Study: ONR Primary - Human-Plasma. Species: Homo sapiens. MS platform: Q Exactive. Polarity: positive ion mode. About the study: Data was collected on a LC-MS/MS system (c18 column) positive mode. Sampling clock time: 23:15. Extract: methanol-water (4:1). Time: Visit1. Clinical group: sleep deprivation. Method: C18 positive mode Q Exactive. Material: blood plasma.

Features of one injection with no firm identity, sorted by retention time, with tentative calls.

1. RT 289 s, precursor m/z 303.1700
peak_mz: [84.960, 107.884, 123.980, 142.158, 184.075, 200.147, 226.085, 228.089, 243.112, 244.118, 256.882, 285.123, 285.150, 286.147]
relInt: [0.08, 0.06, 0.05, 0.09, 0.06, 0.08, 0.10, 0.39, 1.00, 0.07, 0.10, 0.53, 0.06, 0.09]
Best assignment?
Ion C17H23N2O3+, likely [M+H]+ of C17H22N2O3; structure open.
Peak assignments: 243.112 C14H15N2O2+ (loss of C3H8O); 228.089 C13H12N2O2+•; 226.085 C14H12NO2+ (loss of C3H11NO); 184.075 C12H10NO+ (loss of C5H13NO2)

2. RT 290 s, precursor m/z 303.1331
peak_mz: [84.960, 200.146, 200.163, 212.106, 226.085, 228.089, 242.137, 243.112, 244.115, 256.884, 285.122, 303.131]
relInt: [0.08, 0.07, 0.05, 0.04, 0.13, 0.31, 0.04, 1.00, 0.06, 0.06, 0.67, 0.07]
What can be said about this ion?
Ion C16H19N2O4+, likely [M+H]+ of C16H18N2O4; structure open.
Peak assignments: 303.131 precursor; 243.112 C14H15N2O2+ (loss of C2H4O2); 228.089 C13H12N2O2+•; 226.085 C14H12NO2+ (loss of C2H7NO2); 212.106 C14H14NO+ (loss of C2H5NO3)
Ranked candidates for C16H18N2O4 [M+H]+: C=CC1=C(C)C(=CC2=C(C)C(CCC(=O)O)C(=O)N2)NC1=O: 0.07; C=CC1=C(C)C(=O)NC1=CC1=C(C)C(CCC(=O)O)C(=O)N1: 0.05; none of these: 0.88

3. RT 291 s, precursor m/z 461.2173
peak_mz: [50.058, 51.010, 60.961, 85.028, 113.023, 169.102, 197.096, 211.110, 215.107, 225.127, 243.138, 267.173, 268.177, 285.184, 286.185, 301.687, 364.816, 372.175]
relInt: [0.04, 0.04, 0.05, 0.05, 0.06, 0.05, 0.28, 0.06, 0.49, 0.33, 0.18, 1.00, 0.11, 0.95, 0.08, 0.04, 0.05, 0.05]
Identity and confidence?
Ion C25H33O8+, likely [M+H]+ of C25H32O8; structure open.
Peak assignments: 285.184 C19H25O2+ (loss of C6H8O6); 267.173 C19H23O+ (loss of C6H10O7); 243.138 C16H19O2+; 225.127 C16H17O+; 215.107 C14H15O2+; 197.096 C14H13O+; 169.102 C13H13+; 113.023 C5H5O3+; 85.028 C4H5O2+

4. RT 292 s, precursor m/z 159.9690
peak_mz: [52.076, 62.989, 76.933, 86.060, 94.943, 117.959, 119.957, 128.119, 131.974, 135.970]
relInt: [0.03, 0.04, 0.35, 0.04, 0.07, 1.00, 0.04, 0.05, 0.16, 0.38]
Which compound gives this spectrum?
Likely inorganic or metal-containing ion.

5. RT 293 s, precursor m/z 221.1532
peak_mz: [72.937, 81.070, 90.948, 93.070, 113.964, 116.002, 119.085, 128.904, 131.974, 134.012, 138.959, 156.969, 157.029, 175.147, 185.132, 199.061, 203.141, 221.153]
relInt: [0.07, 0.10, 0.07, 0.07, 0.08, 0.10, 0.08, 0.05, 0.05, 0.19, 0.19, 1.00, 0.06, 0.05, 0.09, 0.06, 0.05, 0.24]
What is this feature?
The ion is C14H21O2+. This scan alone may not settle the call. Some main peaks are unassigned, so the spectrum may be mixed.

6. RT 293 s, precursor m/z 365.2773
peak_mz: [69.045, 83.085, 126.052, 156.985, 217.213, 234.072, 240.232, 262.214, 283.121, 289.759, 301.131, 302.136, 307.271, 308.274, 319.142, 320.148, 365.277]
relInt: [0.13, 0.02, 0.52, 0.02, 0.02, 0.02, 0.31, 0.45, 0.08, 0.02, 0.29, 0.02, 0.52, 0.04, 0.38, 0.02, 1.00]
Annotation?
[M+Na]+ of C19H38N2O3; probably Lauramidopropyl betaine, CCCCCCCCCCCC(=O)NCCC[N+](C)(C)CC(=O)[O-] or a near isomer. Class: Carboxylic acids and derivatives.
Peak assignments: 365.277 precursor; 307.271 C17H36N2NaO+ (loss of C2H2O2); 262.214 C15H29NNaO+ (loss of C4H9NO2); 240.232 C15H30NO+ (loss of C4H8NNaO2); 126.052 C4H9NNaO2+; 69.045 C3H5N2+
Ranked candidates for C19H38N2O3 [M+Na]+: Lauramidopropyl betaine, CCCCCCCCCCCC(=O)NCCC[N+](C)(C)CC(=O)[O-]: 0.89; none of these: 0.11

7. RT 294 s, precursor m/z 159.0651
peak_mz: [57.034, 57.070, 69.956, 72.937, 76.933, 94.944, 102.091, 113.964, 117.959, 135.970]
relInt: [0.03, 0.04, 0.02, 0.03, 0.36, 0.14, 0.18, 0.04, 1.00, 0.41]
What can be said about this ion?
Likely inorganic or metal-containing ion.

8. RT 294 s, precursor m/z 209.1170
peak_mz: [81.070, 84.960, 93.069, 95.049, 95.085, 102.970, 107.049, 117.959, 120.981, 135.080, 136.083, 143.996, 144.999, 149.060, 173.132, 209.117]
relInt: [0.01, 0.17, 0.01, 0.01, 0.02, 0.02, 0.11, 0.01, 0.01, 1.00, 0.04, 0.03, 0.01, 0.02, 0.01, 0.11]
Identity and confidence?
The ion is C12H17O3+. This scan alone may not settle the call.
Peak assignments: 209.117 precursor; 135.080 C9H11O+ (loss of C3H6O2); 107.049 C7H7O+ (loss of C5H10O2)

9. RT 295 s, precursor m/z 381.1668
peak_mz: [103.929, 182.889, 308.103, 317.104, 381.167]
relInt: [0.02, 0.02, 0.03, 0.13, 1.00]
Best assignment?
The ion is C21H26NaO5+. Another ion of the same compound would help confirm this.

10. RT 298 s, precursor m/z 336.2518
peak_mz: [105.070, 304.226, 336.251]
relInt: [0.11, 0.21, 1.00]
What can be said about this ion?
Tentative composition C20H34NO3+. This scan alone may not settle the call.
Peak assignments: 336.251 precursor; 304.226 C19H30NO2+ (loss of CH4O); 105.070 C8H9+

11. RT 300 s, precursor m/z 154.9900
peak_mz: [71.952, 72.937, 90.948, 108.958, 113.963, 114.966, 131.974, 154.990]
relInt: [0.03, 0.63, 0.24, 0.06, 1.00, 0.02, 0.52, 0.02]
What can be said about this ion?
Likely inorganic or metal-containing ion.

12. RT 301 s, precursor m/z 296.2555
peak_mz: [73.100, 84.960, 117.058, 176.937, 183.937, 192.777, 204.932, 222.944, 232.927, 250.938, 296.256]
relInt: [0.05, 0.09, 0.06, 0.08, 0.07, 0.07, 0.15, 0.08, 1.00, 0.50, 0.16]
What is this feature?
Likely inorganic or metal-containing ion.

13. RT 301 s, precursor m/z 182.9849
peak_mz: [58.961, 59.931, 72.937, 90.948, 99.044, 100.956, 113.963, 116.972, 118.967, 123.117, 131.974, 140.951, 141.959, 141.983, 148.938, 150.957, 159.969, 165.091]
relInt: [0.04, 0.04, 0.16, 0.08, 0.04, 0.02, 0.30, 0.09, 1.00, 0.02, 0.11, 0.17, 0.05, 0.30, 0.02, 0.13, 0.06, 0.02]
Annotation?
Likely inorganic or metal-containing ion.

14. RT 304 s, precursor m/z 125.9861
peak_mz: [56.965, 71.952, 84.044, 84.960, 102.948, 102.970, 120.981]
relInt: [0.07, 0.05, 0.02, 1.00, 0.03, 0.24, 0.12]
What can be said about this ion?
Probably not a sample metabolite as such: calcium adduct ion, CaC3H4NO2+.

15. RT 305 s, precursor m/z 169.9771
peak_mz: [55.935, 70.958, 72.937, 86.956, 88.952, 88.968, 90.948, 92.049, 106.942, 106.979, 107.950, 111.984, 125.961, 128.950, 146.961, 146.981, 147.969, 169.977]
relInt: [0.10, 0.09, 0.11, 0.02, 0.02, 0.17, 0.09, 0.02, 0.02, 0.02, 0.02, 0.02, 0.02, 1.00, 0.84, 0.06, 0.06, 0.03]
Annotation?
Likely inorganic or metal-containing ion.
